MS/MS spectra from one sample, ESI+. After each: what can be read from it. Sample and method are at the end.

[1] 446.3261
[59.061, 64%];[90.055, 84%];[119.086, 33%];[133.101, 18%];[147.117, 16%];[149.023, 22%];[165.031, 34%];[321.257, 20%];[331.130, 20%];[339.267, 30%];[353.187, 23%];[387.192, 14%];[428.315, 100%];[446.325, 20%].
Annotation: Composition C27H44NO4+; not identified further. RT = 141 s

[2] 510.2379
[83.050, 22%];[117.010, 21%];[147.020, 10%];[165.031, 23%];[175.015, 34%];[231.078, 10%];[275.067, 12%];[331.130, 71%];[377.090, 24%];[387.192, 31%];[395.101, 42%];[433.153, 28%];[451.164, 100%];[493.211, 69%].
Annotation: C22H42NO8P2+; most likely C22H38O8P2 as [M+NH4]+. No structure assigned. RT = 142 s

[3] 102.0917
[53.003, 38%];[58.066, 34%] (C3H8N+);[59.050, 100%] (C3H7O+);[60.045, 28%] (C2H6NO+);[60.053, 7%];[60.082, 5%] (C3H10N+);[61.029, 68%];[72.081, 14%] (C4H10N+);[74.097, 91%] (C4H12N+);[84.089, 7%];[102.092, 14%] (C5H12NO+ precursor).
Annotation: Ion formula probably C5H12NO+. Confidence 0.90. RT = 147 s

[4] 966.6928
[73.029, 15%] (C3H5O2+);[87.044, 25%] (C4H7O2+);[87.081, 11%] (C5H11O+);[89.060, 100%] (C4H9O2+);[101.060, 18%] (C5H9O2+);[101.096, 11%] (C6H13O+);[103.076, 39%] (C5H11O2+);[115.112, 23%] (C7H15O+);[133.086, 42%] (C6H13O3+);[147.101, 20%] (C7H15O3+);[159.137, 24%] (C9H19O2+);[173.153, 23%];[191.128, 13%] (C9H19O4+);[966.692, 78%] (C47H100NO18+ precursor).
Annotation: Ion formula probably C47H100NO18+. The call may need more than this one scan. Confidence 0.51. RT = 149 s.
Possible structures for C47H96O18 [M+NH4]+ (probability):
- CCCCCCCCCCCCCOCCOCCOCCOCCOCCOCCOCCOCCOCCOCCOCCOCCOCCOCCOCCOCCOCCO 0.13
- CC(C)CCCCCCCCCCOCCOCCOCCOCCOCCOCCOCCOCCOCCOCCOCCOCCOCCOCCOCCOCCOCCO 0.05
- none of these 0.82

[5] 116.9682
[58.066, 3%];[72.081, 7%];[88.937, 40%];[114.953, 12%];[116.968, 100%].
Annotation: Reads as inorganic or metal-containing ion. Confidence 0.80. RT = 151 s

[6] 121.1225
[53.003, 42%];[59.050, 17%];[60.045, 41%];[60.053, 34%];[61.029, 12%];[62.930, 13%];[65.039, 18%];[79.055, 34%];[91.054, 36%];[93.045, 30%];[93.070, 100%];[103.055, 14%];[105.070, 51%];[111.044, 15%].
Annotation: No confident match or formula. RT = 151 s

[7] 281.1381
[69.071, 8%] (C5H9+);[81.070, 5%] (C6H9+);[83.086, 7%] (C6H11+);[95.086, 6%] (C7H11+);[133.065, 100%] (C9H9O+).
Annotation: C15H21O5+; most likely C15H20O5 as [M+H]+. No structure assigned. Confidence 0.88. RT = 152 s

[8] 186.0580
[57.070, 1%] (C4H9+);[71.086, 1%] (C5H11+);[83.086, 1%] (C6H11+);[84.960, 5%];[88.022, 2%] (C3H6NS+);[92.020, 1%];[93.058, 5%] (C6H7N+•);[106.065, 17%] (C7H8N+);[121.966, 1%];[126.091, 1%] (C7H12NO+);[130.159, 1%];[168.047, 5%] (C8H10NOS+);[186.058, 100%] (C8H12NO2S+ precursor).
Annotation: Ion formula probably C8H12NO2S+. Confidence 0.62. RT = 152 s

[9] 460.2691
[59.061, 14%];[69.034, 8%] (C4H5O+);[83.050, 9%] (C5H7O+);[107.086, 10%] (C8H11+);[113.060, 7%] (C6H9O2+);[119.086, 100%] (C9H11+);[133.065, 56%] (C9H9O+);[135.080, 30%] (C9H11O+);[231.100, 7%];[249.112, 9%] (C14H17O4+);[281.138, 20%];[343.132, 11%];[415.214, 13%] (C24H31O6+).
Annotation: C26H38NO6+; most likely C26H34O6 as [M+NH4]+. No structure assigned. A better scan would help confirm this. Confidence 0.76. RT = 152 s

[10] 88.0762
[70.066, 35%] (C4H8N+);[72.045, 13%] (C3H6NO+);[72.081, 2%];[72.999, 2%];[88.076, 100%] (C4H10NO+ precursor).
Annotation: C4H10NO+; most likely C4H9NO as [M+H]+. No structure assigned. Confidence 0.83. RT = 154 s

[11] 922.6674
[73.029, 13%] (C3H5O2+);[87.045, 19%] (C4H7O2+);[89.060, 100%] (C4H9O2+);[92.018, 14%];[101.060, 17%] (C5H9O2+);[101.096, 18%] (C6H13O+);[103.076, 29%] (C5H11O2+);[115.112, 19%] (C7H15O+);[133.086, 38%] (C6H13O3+);[145.122, 14%] (C8H17O2+);[147.101, 14%] (C7H15O3+);[159.137, 17%] (C9H19O2+);[173.153, 14%] (C10H21O2+);[922.666, 46%] (C45H96NO17+ precursor).
Annotation: Ion formula probably C45H96NO17+. Confidence 0.58. RT = 154 s

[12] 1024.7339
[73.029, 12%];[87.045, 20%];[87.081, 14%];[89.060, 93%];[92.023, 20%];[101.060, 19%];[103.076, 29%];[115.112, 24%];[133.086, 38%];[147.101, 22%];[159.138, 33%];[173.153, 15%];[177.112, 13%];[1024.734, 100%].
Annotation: Small ions: 159.138 C9H19O2+, 147.101 C7H15O3+, 133.086 C6H13O3+, 115.112 C7H15O+, 103.076 C5H11O2+, 101.060 C5H9O2+, 89.060 C4H9O2+, 87.081 C5H11O+, 87.045 C4H7O2+, 73.029 C3H5O2+. RT = 155 s

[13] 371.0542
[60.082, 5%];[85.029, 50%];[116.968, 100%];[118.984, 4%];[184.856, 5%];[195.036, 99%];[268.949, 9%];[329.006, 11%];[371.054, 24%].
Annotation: Reads as metal adduct ion. A better scan would help confirm this. Confidence 0.76. RT = 155 s

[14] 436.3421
[57.071, 14%] (C4H9+);[71.086, 20%] (C5H11+);[83.049, 5%] (C5H7O+);[92.021, 12%];[117.010, 6%];[119.086, 51%] (C9H11+);[120.089, 13%];[149.023, 100%] (C8H5O3+);[165.031, 6%];[167.034, 13%] (C8H7O4+);[183.042, 11%];[229.003, 18%];[376.259, 55%];[405.167, 4%].
Annotation: C26H46NO4+; most likely C26H42O4 as [M+NH4]+. No structure assigned. Confidence 0.88. RT = 156 s

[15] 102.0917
[53.003, 38%];[58.066, 30%] (C3H8N+);[59.050, 100%] (C3H7O+);[60.045, 30%] (C2H6NO+);[60.053, 10%];[60.081, 7%] (C3H10N+);[61.029, 78%];[72.081, 14%] (C4H10N+);[74.097, 87%] (C4H12N+);[84.081, 7%] (C5H10N+);[84.089, 8%];[102.092, 13%] (C5H12NO+ precursor).
Annotation: Ion formula probably C5H12NO+. Confidence 0.90. RT = 158 s

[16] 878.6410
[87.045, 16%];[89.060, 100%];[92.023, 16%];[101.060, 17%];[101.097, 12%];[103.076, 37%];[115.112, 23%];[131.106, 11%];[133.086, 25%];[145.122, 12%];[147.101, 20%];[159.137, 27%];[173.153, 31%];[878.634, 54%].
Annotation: Small ions: 147.101 C7H15O3+, 133.086 C6H13O3+, 115.112 C7H15O+, 103.076 C5H11O2+, 101.097 C6H13O+, 101.060 C5H9O2+, 89.060 C4H9O2+, 87.045 C4H7O2+. RT = 158 s

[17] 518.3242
[86.097, 15%] (C5H12N+);[125.000, 7%] (C2H6O4P+);[184.073, 100%] (C5H15NO4P+);[518.323, 11%] (C26H49NO7P+ precursor).
Annotation: C26H49NO7P+; most likely C26H48NO7P as [M+H]+. No structure assigned. Confidence 0.78. RT = 158 s

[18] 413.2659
[57.070, 4%] (C4H9+);[59.061, 27%];[85.029, 14%] (C4H5O2+);[92.018, 9%];[92.024, 19%];[95.086, 6%] (C7H11+);[119.085, 7%] (C9H11+);[121.029, 6%] (C7H5O2+);[149.059, 41%] (C9H9O2+);[189.016, 4%] (C8H6NaO4+);[217.018, 5%];[218.022, 4%];[301.141, 14%] (C16H22NaO4+);[413.266, 100%] (C24H38NaO4+ precursor).
Annotation: Ion formula probably C24H38NaO4+. A better scan would help confirm this. Confidence 0.83. RT = 159 s

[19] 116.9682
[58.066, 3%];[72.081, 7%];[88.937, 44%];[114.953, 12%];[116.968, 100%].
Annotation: Reads as inorganic or metal-containing ion. Confidence 0.80. RT = 160 s

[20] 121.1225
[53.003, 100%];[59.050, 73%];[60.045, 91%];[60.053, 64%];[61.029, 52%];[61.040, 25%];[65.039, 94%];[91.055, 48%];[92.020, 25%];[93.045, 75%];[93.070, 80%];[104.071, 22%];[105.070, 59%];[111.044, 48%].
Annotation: No annotation. RT = 160 s

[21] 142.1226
[58.066, 33%] (C3H8N+);[69.071, 4%] (C5H9+);[83.086, 12%] (C6H11+);[84.081, 100%] (C5H10N+);[100.112, 4%] (C6H14N+);[142.122, 59%] (C8H16NO+ precursor).
Annotation: C8H16NO+; most likely C8H15NO as [M+H]+. No structure assigned. Confidence 0.72. RT = 160 s

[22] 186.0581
[83.086, 1%] (C6H11+);[84.960, 5%];[88.022, 2%] (C3H6NS+);[93.058, 4%] (C6H7N+•);[106.065, 15%] (C7H8N+);[121.966, 1%];[130.159, 2%];[168.047, 5%] (C8H10NOS+);[186.058, 100%] (C8H12NO2S+ precursor).
Annotation: Ion formula probably C8H12NO2S+. Confidence 0.62. RT = 161 s

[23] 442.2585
[59.061, 5%];[69.034, 23%] (C4H5O+);[83.050, 22%] (C5H7O+);[85.029, 14%] (C4H5O2+);[92.024, 5%];[95.050, 8%] (C6H7O+);[111.044, 12%] (C6H7O2+);[119.086, 52%] (C9H11+);[129.055, 10%] (C6H9O3+);[135.080, 9%] (C9H11O+);[263.127, 100%];[264.130, 8%];[397.201, 26%] (C24H29O5+).
Annotation: Ion formula probably C26H36NO5+. Another ion of the same compound would help confirm this. Confidence 0.61. RT = 161 s

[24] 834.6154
[59.050, 100%] (C3H7O+);[73.029, 7%] (C3H5O2+);[87.045, 7%] (C4H7O2+);[89.060, 34%] (C4H9O2+);[103.076, 10%] (C5H11O2+);[115.112, 14%] (C7H15O+);[133.086, 11%] (C6H13O3+);[147.101, 5%] (C7H15O3+);[173.154, 17%] (C10H21O2+);[834.618, 17%] (C41H88NO15+ precursor).
Annotation: C41H88NO15+; most likely C41H84O15 as [M+NH4]+. No structure assigned. Confidence 0.74. RT = 163 s

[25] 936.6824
[73.029, 18%] (C3H5O2+);[87.045, 19%] (C4H7O2+);[87.081, 10%] (C5H11O+);[89.060, 86%] (C4H9O2+);[92.023, 8%];[101.060, 10%] (C5H9O2+);[103.076, 51%] (C5H11O2+);[115.112, 33%] (C7H15O+);[133.086, 24%] (C6H13O3+);[147.102, 9%] (C7H15O3+);[159.138, 30%] (C9H19O2+);[173.153, 48%] (C10H21O2+);[217.180, 10%] (C12H25O3+);[936.682, 100%] (C46H98NO17+ precursor).
Annotation: Ion formula probably C46H98NO17+. The call may need more than this one scan. Confidence 0.55. RT = 164 s

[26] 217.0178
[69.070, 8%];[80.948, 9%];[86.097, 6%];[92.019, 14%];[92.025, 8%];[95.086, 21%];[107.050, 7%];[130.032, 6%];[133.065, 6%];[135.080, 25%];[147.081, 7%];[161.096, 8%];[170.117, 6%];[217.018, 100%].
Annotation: Small ions: 107.050 C7H7O+, 92.025 C4H2N3+. RT = 165 s

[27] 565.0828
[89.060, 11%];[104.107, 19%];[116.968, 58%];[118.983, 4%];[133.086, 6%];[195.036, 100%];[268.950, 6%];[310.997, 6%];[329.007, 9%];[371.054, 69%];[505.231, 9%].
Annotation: Small ions: 104.107 C5H14NO+, 89.060 C4H9O2+. RT = 167 s

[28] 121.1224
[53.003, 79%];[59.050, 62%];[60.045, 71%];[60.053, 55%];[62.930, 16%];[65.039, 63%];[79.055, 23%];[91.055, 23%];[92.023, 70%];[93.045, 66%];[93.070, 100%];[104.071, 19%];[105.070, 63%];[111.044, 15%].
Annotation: No confident match or formula. RT = 169 s

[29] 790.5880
[57.071, 9%] (C4H9+);[59.050, 100%] (C3H7O+);[73.029, 6%] (C3H5O2+);[87.045, 5%] (C4H7O2+);[89.060, 23%] (C4H9O2+);[101.060, 7%] (C5H9O2+);[103.076, 14%] (C5H11O2+);[115.112, 14%] (C7H15O+);[117.091, 7%] (C6H13O2+);[133.086, 8%] (C6H13O3+);[147.101, 6%] (C7H15O3+);[173.153, 17%];[790.590, 17%] (C39H84NO14+ precursor).
Annotation: C39H84NO14+; most likely C39H80O14 as [M+NH4]+. No structure assigned. Confidence 0.82. RT = 169 s

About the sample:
Source: Homo sapiens
Instrument: Q-Exactive MS
Study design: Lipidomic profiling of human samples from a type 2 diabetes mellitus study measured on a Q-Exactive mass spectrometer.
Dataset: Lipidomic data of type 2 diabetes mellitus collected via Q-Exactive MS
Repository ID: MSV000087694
